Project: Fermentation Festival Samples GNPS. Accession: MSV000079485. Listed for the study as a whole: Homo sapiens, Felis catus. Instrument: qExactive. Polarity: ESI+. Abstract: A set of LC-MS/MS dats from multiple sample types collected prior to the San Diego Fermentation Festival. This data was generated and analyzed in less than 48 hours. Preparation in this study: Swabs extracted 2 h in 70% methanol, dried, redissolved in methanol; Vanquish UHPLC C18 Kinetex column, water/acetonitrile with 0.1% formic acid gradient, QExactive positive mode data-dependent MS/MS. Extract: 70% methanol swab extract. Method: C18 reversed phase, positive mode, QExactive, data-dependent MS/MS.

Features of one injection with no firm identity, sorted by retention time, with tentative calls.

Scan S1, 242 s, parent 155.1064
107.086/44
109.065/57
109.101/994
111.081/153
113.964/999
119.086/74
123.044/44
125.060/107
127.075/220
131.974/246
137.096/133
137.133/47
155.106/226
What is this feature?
By mass alone: 137.096 C9H13O+, 127.075 C7H11O2+, 125.060 C7H9O2+, 111.081 C7H11O+, 109.101 C8H13+, 109.065 C7H9O+. Formula: undetermined. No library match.

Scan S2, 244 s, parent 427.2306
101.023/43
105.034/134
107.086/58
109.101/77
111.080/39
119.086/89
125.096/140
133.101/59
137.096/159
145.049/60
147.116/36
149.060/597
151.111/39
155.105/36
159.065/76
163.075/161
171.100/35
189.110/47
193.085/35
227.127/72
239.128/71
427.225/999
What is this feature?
By mass alone: 159.065 C7H11O4+, 145.049 C6H9O4+, 137.096 C9H13O+, 133.101 C10H13+, 125.096 C8H13O+, 119.086 C9H11+, 109.101 C8H13+, 107.086 C8H11+, 101.023 C4H5O3+. Formula: undetermined. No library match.

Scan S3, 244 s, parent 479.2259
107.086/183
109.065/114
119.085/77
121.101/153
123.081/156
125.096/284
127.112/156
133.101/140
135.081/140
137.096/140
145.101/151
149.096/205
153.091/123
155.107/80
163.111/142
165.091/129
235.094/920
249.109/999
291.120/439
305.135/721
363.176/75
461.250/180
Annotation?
By mass alone: 155.107 C9H15O2+, 149.096 C10H13O+, 145.101 C11H13+, 137.096 C9H13O+, 135.081 C9H11O+, 133.101 C10H13+, 127.112 C8H15O+, 125.096 C8H13O+, 123.081 C8H11O+, 119.085 C9H11+, 109.065 C7H9O+, 107.086 C8H11+. Formula: undetermined. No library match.

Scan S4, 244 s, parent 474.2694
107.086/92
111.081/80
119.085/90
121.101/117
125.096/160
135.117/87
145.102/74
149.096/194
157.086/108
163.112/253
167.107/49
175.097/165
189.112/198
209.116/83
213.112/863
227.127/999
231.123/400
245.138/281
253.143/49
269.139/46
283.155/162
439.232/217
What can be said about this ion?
By mass alone: 163.112 C11H15O+, 157.086 C8H13O3+, 149.096 C10H13O+, 145.102 C11H13+, 135.117 C10H15+, 125.096 C8H13O+, 119.085 C9H11+, 111.081 C7H11O+, 107.086 C8H11+. Formula: undetermined. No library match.

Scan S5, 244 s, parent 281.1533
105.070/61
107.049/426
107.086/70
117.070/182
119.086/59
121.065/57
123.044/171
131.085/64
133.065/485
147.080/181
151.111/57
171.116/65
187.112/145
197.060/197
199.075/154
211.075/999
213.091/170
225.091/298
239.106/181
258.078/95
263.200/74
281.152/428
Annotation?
By mass alone: 171.116 C13H15+, 131.085 C10H11+, 123.044 C7H7O2+, 121.065 C8H9O+, 119.086 C9H11+, 117.070 C9H9+, 107.086 C8H11+, 107.049 C7H7O+, 105.070 C8H9+. Formula: undetermined. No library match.

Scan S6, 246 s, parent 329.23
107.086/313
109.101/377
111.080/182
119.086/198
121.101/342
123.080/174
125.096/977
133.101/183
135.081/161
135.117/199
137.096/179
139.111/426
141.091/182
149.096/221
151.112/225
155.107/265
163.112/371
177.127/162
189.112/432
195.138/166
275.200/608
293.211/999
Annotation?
By mass alone: 139.111 C9H15O+, 135.117 C10H15+, 133.101 C10H13+, 125.096 C8H13O+, 123.080 C8H11O+, 119.086 C9H11+, 111.080 C7H11O+, 109.101 C8H13+, 107.086 C8H11+. Formula: undetermined. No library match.

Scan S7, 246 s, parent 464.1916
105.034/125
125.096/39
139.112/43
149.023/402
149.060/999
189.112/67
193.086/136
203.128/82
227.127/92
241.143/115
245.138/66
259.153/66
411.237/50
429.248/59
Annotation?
Formula: undetermined. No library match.

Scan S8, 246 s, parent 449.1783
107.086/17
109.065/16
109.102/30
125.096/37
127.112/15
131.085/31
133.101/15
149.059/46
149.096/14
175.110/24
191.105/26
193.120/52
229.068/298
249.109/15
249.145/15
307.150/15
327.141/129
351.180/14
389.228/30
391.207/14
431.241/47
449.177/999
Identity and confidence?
By mass alone: 131.085 C10H11+, 127.112 C8H15O+, 125.096 C8H13O+, 109.102 C8H13+, 109.065 C7H9O+, 107.086 C8H11+. Formula: undetermined. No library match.
